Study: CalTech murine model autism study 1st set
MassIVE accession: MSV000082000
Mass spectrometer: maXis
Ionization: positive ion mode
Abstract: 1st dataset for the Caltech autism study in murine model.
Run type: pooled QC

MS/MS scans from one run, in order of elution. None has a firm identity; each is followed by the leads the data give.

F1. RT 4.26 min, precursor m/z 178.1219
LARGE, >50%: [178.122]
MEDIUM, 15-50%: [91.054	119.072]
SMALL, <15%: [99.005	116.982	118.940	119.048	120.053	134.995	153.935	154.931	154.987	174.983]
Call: The ion is C11H16NO+.

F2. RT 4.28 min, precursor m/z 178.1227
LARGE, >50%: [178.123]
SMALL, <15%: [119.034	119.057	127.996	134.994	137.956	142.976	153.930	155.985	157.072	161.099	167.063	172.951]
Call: The ion is C11H16NO+. A better scan would help confirm this.

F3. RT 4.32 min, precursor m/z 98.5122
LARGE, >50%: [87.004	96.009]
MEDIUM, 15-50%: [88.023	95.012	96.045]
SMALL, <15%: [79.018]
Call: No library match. No confident formula.

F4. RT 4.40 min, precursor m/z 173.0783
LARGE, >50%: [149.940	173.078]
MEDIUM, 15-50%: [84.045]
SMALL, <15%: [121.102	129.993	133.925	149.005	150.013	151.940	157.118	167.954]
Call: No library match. No confident formula.

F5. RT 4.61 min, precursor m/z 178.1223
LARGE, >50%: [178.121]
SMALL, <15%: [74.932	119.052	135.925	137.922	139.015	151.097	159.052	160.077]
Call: The ion is C11H16NO+. A better scan would help confirm this.

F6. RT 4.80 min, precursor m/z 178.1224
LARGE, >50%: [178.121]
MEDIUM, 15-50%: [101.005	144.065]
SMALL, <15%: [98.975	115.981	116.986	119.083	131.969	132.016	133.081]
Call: Best ion formula, uncertain: C11H16NO+.

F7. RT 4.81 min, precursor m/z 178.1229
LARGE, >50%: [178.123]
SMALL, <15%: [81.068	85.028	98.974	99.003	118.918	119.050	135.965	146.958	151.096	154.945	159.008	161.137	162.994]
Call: The ion is C11H16NO+. A better scan would help confirm this.

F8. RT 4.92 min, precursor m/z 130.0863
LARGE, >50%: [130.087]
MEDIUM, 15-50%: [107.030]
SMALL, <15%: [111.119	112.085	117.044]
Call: The ion is C6H12NO2+.

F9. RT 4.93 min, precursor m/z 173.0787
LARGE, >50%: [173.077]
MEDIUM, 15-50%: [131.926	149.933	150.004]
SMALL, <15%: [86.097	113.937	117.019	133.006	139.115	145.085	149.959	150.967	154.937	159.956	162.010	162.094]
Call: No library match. No confident formula. Neutral losses: CO to 145.085.

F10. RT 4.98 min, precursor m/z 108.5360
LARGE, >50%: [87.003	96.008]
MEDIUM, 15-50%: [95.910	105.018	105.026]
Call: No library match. No confident formula.

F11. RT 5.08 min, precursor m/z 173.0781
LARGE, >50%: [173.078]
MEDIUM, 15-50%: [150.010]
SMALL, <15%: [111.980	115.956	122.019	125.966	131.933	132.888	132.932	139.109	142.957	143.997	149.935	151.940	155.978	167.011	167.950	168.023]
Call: Best ion formula, uncertain: C6H14NaO4+. The call may need more than this one scan.

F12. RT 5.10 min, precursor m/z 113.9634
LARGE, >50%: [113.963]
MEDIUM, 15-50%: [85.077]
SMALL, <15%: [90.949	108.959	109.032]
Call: Probably not a sample metabolite as such: iron adduct ion, FeC2H4NO+. A better scan would help confirm this.

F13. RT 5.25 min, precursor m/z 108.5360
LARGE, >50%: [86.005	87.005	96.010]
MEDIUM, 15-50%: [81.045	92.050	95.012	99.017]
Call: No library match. No confident formula.

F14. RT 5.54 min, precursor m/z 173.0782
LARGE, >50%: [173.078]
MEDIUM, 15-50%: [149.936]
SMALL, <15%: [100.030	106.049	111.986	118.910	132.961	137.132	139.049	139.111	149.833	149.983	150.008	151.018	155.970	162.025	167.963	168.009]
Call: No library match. No confident formula.

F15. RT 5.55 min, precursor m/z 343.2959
LARGE, >50%: [240.233 [C15H30NO+]]
SMALL, <15%: [241.236	343.301]
Call: Best ion formula, uncertain: C19H39N2O3+. A better scan would help confirm this.

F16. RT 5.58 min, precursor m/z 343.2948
LARGE, >50%: [240.232 [C15H30NO+]]
MEDIUM, 15-50%: [343.291 [C19H39N2O3+ precursor]]
SMALL, <15%: [241.232]
Call: Best ion formula, uncertain: C19H39N2O3+. Likely class: Carboxylic acids and derivatives.

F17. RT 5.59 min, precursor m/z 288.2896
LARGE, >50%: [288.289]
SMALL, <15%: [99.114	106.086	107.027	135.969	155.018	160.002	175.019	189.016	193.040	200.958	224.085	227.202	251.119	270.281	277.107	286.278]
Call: The ion is C17H38NO2+.

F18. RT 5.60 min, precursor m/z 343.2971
LARGE, >50%: [240.234 [C15H30NO+]]
SMALL, <15%: [85.096	109.101 [C8H13+]	133.978	151.095	183.173	210.050	212.020	213.075	215.066	227.031	241.236	242.226	262.838	278.017	281.088	321.141	341.266]
Call: Best ion formula, uncertain: C19H39N2O3+.

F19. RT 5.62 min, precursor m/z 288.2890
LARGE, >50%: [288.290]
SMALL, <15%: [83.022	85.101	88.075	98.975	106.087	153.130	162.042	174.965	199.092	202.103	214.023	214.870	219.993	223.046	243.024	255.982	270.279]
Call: The ion is C17H38NO2+.

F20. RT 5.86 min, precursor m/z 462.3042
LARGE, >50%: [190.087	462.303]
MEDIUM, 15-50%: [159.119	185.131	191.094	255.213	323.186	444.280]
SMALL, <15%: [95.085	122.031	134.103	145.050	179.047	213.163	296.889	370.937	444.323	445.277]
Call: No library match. No confident formula. Neutral losses: NH3 to 445.277.

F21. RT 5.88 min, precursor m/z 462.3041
LARGE, >50%: [190.089 [C8H16NO2S+]	444.295 [C27H42NO2S+]	462.300 [C27H44NO3S+ precursor]]
MEDIUM, 15-50%: [161.132 [C12H17+]	202.760	213.164 [C16H21+]	445.311]
SMALL, <15%: [88.018	187.146	201.165 [C15H21+]	243.018	252.831	273.222 [C19H29O+]	288.047	325.218	325.948	394.783	421.100]
Call: Best ion formula, uncertain: C27H44NO3S+.
Ranked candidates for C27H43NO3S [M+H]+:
CC(=O)C1CCC2C3CCC4CC(O)C(N5CCSC(C)(C)C5)CC4(C)C3C(=O)CC12C (0.21)
not listed (0.79)

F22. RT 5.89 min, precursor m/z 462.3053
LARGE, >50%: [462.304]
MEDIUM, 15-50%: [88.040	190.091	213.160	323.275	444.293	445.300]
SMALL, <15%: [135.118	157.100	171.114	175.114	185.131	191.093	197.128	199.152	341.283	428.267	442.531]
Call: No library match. No confident formula. Neutral losses: H2O to 444.293.

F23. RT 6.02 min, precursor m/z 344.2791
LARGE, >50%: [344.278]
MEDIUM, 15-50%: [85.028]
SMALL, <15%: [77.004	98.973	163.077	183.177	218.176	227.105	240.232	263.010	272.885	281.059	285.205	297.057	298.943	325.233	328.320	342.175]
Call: The ion is C19H38NO4+.

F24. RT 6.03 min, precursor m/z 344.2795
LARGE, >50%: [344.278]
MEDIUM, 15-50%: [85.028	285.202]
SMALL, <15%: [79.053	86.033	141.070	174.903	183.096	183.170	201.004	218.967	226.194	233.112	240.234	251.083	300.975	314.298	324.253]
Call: The ion is C19H38NO4+.

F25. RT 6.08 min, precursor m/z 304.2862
LARGE, >50%: [304.285 [C17H38NO3+ precursor]]
MEDIUM, 15-50%: [256.264 [C16H34NO+]]
SMALL, <15%: [93.103	122.080	149.106	149.134	171.018	185.028	196.206	209.087	220.885	255.006	264.020	268.266	287.207	288.283	295.003	302.080]
Call: Best ion formula, uncertain: C17H38NO3+. A better scan would help confirm this.
